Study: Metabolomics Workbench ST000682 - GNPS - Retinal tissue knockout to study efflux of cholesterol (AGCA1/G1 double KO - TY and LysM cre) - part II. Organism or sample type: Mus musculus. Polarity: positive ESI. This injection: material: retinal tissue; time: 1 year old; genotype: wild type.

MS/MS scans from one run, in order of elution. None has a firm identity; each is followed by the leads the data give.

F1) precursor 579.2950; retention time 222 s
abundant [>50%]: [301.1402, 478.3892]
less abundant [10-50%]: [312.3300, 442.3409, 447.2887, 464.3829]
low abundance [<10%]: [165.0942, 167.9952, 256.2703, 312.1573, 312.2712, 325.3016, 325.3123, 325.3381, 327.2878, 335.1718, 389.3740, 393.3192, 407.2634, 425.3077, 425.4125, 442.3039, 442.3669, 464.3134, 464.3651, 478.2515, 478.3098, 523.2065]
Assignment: Ion formula C32H44NaO8+; adduct and structure open. This ion alone may not settle the call. Much of the strong signal is not assigned to this ion.

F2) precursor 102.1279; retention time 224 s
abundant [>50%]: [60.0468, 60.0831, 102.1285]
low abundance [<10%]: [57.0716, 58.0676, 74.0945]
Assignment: Ion formula probably C6H16N+. Much of the strong signal is not assigned to this ion.

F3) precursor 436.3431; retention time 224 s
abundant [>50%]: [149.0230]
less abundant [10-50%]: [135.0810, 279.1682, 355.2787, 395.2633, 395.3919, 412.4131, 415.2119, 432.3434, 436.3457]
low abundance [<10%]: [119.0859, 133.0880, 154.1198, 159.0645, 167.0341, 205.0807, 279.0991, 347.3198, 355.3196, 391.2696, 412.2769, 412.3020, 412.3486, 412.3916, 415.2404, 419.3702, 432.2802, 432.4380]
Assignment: Ion formula C26H46NO4+; adduct and structure open. Much of the strong signal is not assigned to this ion.

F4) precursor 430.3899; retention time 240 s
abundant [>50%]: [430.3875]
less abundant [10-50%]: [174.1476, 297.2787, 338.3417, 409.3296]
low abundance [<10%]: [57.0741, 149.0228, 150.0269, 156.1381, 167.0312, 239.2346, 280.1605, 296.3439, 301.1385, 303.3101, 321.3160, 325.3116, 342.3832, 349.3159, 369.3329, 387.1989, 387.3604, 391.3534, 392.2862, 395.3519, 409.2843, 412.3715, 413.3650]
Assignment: Likely formula C25H51NO4 ([M+H]+, ion C25H52NO4+).

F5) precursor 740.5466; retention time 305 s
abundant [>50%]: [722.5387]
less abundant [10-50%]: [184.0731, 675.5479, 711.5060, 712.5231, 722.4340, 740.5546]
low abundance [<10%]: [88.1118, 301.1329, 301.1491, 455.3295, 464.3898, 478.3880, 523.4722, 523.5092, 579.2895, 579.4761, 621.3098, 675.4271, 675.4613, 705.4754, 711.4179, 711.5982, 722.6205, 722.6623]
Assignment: Losses from the precursor: H2O to 722.5387. Tentative formulas, best first: C45H74NO7+ (score 0.84, explains 74%). If right, neutral C45H73NO7, [M+H]+. Assuming C45H74NO7+: main product ions: 722.5387 C45H72NO6+, 523.4722 C33H63O4+, 478.3880 C29H52NO4+. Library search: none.

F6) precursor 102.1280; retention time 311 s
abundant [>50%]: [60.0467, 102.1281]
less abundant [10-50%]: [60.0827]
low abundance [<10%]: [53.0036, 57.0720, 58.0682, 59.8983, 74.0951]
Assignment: Ion formula probably C6H16N+. Much of the strong signal is not assigned to this ion.

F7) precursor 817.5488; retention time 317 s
abundant [>50%]: [219.1746 [C15H23O+], 564.3445 [C33H46N3O5+], 778.5431 [C46H72N3O7+ (loss of C2HN)], 817.5485 [C48H73N4O7+ precursor]]
less abundant [10-50%]: [217.1589 [C15H21O+], 346.1774 [C18H24N3O4+], 632.3347 [C36H46N3O7+], 688.3990 [C40H54N3O7+], 744.4621 [C44H62N3O7+ (loss of C4H11N)], 782.5147 [C48H68N3O6+ (loss of H2O + NH3)]]
low abundance [<10%]: [163.1110, 179.1065, 184.0730, 195.0029, 260.1646 [C16H22NO2+], 470.2333, 508.2826, 520.2040, 523.2672, 526.2943, 576.2684, 645.4859, 705.5297 [C43H69N4O4+], 726.4566, 814.9524]
Assignment: Likely formula C48H69N3O7 ([M+NH4]+, ion C48H73N4O7+). Likely class: Benzene and substituted derivatives. Confidence 0.72.
Chance of each structure for C48H69N3O7 [M+NH4]+: 0.12 CC(C)(C)c1cc(Cn2c(=O)n(Cc3cc(C(C)(C)C)c(O)c(C(C)(C)C)c3)c(=O)n(C(O)c3cc(C(C)(C)C)c(O)c(C(C)(C)C)c3)c2=O)cc(C(C)(C)C)c1O (in silico); 0.04 CC(C)(C)c1cc(Cn2c(=O)n(Cc3cc(C(C)(C)C)c(O)c(C(C)(C)C)c3)c(=O)n(Cc3cc(C(C)(C)C)c(O)c(C(C)(C)CO)c3)c2=O)cc(C(C)(C)C)c1O (in silico); 0.84 other

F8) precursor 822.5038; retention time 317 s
abundant [>50%]: [822.5060 [C48H69N3NaO7+ precursor]]
less abundant [10-50%]: [219.1748 [C15H23O+], 817.5510]
low abundance [<10%]: [217.1587 [C15H21O+], 260.1646 [C16H22NO2+], 346.1776, 368.1572 [C18H23N3NaO4+], 386.1708, 564.3468, 586.3257, 604.3397, 632.3365, 688.3909 [C38H55N3NaO7+], 744.4529, 766.4411 [C44H61N3NaO7+ (loss of C4H8)], 778.5405, 782.5118, 819.8859]
Assignment: Ion formula probably C48H69N3NaO7+. Confidence 0.61.
Chance of each structure for C48H69N3O7 [M+Na]+: 0.05 CC(C)(C)c1cc(Cn2c(=O)n(Cc3cc(C(C)(C)C)c(O)c(C(C)(C)C)c3)c(=O)n(C(O)c3cc(C(C)(C)C)c(O)c(C(C)(C)C)c3)c2=O)cc(C(C)(C)C)c1O (in silico); 0.05 CC(C)(C)c1cc(Cn2c(=O)n(Cc3cc(C(C)(C)C)c(O)c(C(C)(C)C)c3)c(=O)n(Cc3cc(C(C)(C)C)c(O)c(C(C)(C)CO)c3)c2=O)cc(C(C)(C)C)c1O (in silico); 0.03 CC(C)(C)c1cc(Cn2c(=O)n(Cc3cc(C(C)(C)C)c(O)c(C(C)(C)C)c3)c(=O)n(Cc3cc(C(C)(C)C)c(O)c(C(C)(C)C)c3O)c2=O)cc(C(C)(C)C)c1O (in silico); 0.87 other
